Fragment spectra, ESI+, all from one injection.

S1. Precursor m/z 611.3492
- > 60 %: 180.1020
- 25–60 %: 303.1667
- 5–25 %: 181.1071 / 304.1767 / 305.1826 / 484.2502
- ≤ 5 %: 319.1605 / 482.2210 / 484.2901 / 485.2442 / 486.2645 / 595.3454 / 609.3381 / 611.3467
C33H47N4O7+; most likely C33H46N4O7 as [M+H]+. No structure assigned. Eluted at 270 s.
Peak assignments: m/z 180.1020 C10H14NO2+ | m/z 303.1667 C12H23N4O5+ | m/z 485.2442 C30H33N2O4+ | m/z 611.3467 C33H47N4O7+ precursor

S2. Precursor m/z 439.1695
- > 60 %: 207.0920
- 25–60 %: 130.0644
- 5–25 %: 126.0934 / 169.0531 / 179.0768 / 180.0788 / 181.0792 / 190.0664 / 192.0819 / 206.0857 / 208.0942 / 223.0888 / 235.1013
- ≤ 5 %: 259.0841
Tentatively CC(O)CCc1nc(Cl)c(CO)n1Cc1ccc(-c2ccccc2-c2nn[nH]n2)cc1 or a related isomer (C22H23ClN6O2, [M+H]+). A better scan would help confirm this. Eluted at 270 s.
Peak assignments: m/z 130.0644 C9H8N+ | m/z 169.0531 C8H10ClN2+ | m/z 180.0788 C7H15ClNO2+ | m/z 206.0857 C13H15Cl+• | m/z 207.0920 C14H11N2+ | m/z 223.0888 C13H16ClO+
Ranked candidates for C22H23ClN6O2 [M+H]+: CC(O)CCc1nc(Cl)c(CO)n1Cc1ccc(-c2ccccc2-c2nn[nH]n2)cc1: 37% | CCCC(O)c1nc(Cl)c(CO)n1Cc1ccc(-c2ccccc2-c2nn[nH]n2)cc1: 5% | other: 58%

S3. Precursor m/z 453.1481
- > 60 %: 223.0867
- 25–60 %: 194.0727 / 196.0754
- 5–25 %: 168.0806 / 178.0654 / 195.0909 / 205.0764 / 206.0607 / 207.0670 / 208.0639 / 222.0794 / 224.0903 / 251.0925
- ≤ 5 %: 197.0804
Tentatively CCCCc1nc(Cl)c(C(=O)O)n1Cc1ccc(-c2ccc(O)cc2-c2nn[nH]n2)cc1 or a related isomer (C22H21ClN6O3, [M+H]+). Likely class: Benzene and substituted derivatives. Eluted at 286 s.
Peak assignments: m/z 168.0806 C12H10N+ | m/z 178.0654 C13H8N+ | m/z 194.0727 C11H13ClN+ | m/z 195.0909 C13H11N2+ | m/z 196.0754 C13H10NO+ | m/z 205.0764 C14H9N2+ | m/z 206.0607 C14H8NO+ | m/z 207.0670 C12H7N4+ | m/z 208.0639 C10H11ClN3+ | m/z 222.0794 C11H13ClN3+ | m/z 223.0867 C14H11N2O+ | m/z 251.0925 C14H11N4O+
Ranked candidates for C22H21ClN6O3 [M+H]+: CCCCc1nc(Cl)c(C(=O)O)n1Cc1ccc(-c2ccccc2-c2nn[nH]n2)c(O)c1 (in silico): 9% | CCCCc1nc(Cl)c(C(=O)O)n1Cc1ccc(-c2ccc(O)cc2-c2nn[nH]n2)cc1: 8% | CCCCc1nc(Cl)c(C(=O)O)n1Cc1ccc(-c2cc(O)ccc2-c2nn[nH]n2)cc1 (in silico): 4% | other: 79%

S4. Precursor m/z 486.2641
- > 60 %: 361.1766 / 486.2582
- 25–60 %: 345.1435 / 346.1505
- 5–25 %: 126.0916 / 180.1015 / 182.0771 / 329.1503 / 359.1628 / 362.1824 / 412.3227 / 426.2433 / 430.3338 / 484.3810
Fragments with one fitting formula: 126.0916 C7H12NO+. Tentative formulas, best first: C26H36N3O6+ (71% of fragment height). Eluted at 284 s.

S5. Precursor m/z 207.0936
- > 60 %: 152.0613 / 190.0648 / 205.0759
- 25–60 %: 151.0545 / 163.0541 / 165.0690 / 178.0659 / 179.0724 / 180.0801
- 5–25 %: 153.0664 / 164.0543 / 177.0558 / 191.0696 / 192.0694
The ion is C14H11N2+. Possibly formed in the source. Eluted at 287 s.
Peak assignments: m/z 151.0545 C12H7+ | m/z 152.0613 C12H8+• | m/z 163.0541 C13H7+ | m/z 165.0690 C13H9+ | m/z 178.0659 C13H8N+ | m/z 179.0724 C13H9N+• | m/z 180.0801 C13H10N+ | m/z 190.0648 C14H8N+

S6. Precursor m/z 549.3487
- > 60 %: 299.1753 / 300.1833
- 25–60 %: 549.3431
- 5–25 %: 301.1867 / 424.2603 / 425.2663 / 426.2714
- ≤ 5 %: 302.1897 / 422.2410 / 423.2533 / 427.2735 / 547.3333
C32H45N4O4+; most likely C32H44N4O4 as [M+H]+. No structure assigned. Likely class: Tetrapyrroles and derivatives. A better scan would help confirm this. Eluted at 273 s.
Peak assignments: m/z 299.1753 C18H23N2O2+ | m/z 300.1833 C18H24N2O2+• | m/z 425.2663 C25H35N3O3+• | m/z 549.3431 C32H45N4O4+ precursor

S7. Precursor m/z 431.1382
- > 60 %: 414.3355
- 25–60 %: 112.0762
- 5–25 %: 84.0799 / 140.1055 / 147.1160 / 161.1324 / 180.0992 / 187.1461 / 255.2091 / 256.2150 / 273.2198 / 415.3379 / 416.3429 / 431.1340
The ion is C20H25ClN2NaO5+. This ion alone may not settle the call. Much of the strong signal is not assigned to this ion. Eluted at 271 s.

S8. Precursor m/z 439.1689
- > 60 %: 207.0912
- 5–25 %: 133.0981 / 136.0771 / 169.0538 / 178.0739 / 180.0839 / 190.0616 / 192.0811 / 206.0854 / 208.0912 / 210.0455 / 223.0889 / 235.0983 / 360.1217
C22H24ClN6O2+; most likely C22H23ClN6O2 as [M+H]+. No structure assigned. Eluted at 272 s.
Peak assignments: m/z 178.0739 C6H13ClN3O+ | m/z 190.0616 C9H8N3O2+ | m/z 192.0811 C14H10N+ | m/z 206.0854 C13H15Cl+• | m/z 207.0912 C14H11N2+ | m/z 223.0889 C13H16ClO+ | m/z 235.0983 C14H11N4+ | m/z 360.1217 C17H19ClN5O2+
Ranked candidates for C22H23ClN6O2 [M+H]+: CCCCc1nc(Cl)c(C(O)O)n1Cc1ccc(-c2ccccc2-c2nn[nH]n2)cc1: 30% | CCCC(O)c1nc(Cl)c(CO)n1Cc1ccc(-c2ccccc2-c2nn[nH]n2)cc1: 15% | CC(O)CCc1nc(Cl)c(CO)n1Cc1ccc(-c2ccccc2-c2nn[nH]n2)cc1: 15% | other: 40%

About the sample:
Organism or sample type: Homo sapiens
Instrument: maXis
Preparation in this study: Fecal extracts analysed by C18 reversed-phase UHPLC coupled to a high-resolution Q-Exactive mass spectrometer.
Clinical group: Crohn's disease
Material: feces
Study: IBD Severity Part 2 Human Samples
Accession: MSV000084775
